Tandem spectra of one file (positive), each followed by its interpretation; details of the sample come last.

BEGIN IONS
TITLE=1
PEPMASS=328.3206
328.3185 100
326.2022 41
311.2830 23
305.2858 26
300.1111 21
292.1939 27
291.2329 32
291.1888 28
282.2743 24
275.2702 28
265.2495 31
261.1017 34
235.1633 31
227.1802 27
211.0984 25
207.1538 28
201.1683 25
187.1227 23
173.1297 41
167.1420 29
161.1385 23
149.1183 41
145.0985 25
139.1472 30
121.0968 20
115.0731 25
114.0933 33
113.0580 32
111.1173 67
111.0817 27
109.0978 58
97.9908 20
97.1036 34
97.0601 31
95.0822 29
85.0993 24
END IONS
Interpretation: Tentative composition C20H42NO2+. Some main peaks are unassigned, so the spectrum may be mixed. Retention time: 8.0 min.

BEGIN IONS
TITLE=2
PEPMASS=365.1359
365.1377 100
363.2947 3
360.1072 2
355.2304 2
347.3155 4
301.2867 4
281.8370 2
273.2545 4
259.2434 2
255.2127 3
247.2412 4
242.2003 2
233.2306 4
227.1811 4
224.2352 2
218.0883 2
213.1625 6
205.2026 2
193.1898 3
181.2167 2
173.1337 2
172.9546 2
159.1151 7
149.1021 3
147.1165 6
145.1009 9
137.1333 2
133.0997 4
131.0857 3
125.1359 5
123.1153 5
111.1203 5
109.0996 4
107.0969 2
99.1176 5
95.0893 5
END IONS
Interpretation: Tentative composition C20H22NaO5+. This ion alone may not settle the call. Retention time: 8.1 min.

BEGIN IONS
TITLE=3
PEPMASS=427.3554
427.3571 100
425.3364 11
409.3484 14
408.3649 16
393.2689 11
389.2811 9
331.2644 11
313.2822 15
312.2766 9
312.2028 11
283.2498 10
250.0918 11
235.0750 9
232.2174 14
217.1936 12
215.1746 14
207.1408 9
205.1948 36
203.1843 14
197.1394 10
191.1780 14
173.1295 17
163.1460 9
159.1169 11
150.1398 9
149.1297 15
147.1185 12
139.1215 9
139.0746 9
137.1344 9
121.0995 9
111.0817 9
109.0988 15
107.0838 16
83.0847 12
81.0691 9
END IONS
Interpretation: Tentative composition C29H47O2+. Retention time: 8.1 min.

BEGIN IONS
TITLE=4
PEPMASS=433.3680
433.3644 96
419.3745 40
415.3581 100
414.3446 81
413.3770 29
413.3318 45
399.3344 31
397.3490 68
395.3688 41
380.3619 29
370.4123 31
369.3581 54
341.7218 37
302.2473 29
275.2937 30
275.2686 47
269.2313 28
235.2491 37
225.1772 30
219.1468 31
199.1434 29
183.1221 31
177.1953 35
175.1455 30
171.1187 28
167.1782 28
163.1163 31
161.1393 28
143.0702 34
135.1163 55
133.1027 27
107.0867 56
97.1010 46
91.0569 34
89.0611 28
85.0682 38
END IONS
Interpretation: Tentative composition C28H49O3+. Some main peaks are unassigned, so the spectrum may be mixed. Retention time: 8.2 min.

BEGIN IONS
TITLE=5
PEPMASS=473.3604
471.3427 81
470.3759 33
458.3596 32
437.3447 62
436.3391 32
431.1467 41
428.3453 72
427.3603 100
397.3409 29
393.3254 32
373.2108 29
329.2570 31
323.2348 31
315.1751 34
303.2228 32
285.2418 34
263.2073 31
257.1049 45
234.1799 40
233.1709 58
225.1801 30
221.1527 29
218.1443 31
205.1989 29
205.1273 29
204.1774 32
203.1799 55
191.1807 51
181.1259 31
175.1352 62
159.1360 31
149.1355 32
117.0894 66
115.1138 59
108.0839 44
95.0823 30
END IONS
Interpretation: Tentative composition C30H49O4+. Some main peaks are unassigned, so the spectrum may be mixed. Retention time: 8.2 min.

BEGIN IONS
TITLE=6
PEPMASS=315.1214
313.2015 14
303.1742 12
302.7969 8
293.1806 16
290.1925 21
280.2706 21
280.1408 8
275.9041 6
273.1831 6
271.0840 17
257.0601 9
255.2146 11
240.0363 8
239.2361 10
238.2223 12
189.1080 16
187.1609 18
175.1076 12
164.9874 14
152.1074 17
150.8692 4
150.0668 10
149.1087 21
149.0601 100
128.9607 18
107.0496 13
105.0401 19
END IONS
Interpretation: Tentative composition C18H19O5+. A better scan would help confirm this. Some main peaks are unassigned, so the spectrum may be mixed. Retention time: 8.2 min.

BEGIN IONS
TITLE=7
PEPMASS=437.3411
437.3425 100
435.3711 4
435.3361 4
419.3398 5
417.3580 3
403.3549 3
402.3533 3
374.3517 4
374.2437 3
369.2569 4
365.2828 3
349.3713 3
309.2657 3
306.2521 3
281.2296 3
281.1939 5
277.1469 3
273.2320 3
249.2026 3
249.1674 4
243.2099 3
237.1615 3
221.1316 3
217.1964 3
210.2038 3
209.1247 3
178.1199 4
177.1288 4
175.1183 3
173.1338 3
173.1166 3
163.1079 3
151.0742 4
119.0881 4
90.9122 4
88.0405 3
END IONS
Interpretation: Tentative composition C30H45O2+. A better scan would help confirm this. Retention time: 8.3 min.

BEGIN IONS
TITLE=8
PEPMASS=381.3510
381.3525 100 precursor
379.3629 7
365.3530 4
343.1932 4
339.3038 4 C25H39+ (loss of C3H6)
297.2696 5
283.2386 6
275.2671 4
273.2520 5
256.2160 4
255.2101 4 C19H27+
239.1930 3
233.2282 4 C17H29+
213.1640 6 C16H21+
207.2102 4 C15H27+
199.1479 4 C15H19+
185.1406 4
173.1332 5 C13H17+
161.1320 7 C12H17+
159.1184 19 C12H15+
157.1005 5 C12H13+
147.1161 5 C11H15+
145.1007 21 C11H13+
137.1353 8
134.1016 5
133.1015 12 C10H13+
131.0858 9 C10H11+
125.1317 3 C9H17+
123.1178 6 C9H15+
111.1161 6 C8H15+
109.1024 9 C8H13+
107.0854 4 C8H11+
105.0670 4
97.0994 6
95.0847 4 C7H11+
81.0698 10 C6H9+
END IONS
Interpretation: Tentative composition C28H45+. Retention time: 8.3 min.

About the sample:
Organism or sample type: Homo sapiens
Instrument: maXis (Bruker Daltonics maXis series)
Preparation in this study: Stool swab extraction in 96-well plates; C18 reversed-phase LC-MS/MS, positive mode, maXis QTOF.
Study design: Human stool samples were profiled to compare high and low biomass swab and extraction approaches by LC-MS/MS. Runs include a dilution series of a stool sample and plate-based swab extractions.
Run details: material: human stool
Dataset: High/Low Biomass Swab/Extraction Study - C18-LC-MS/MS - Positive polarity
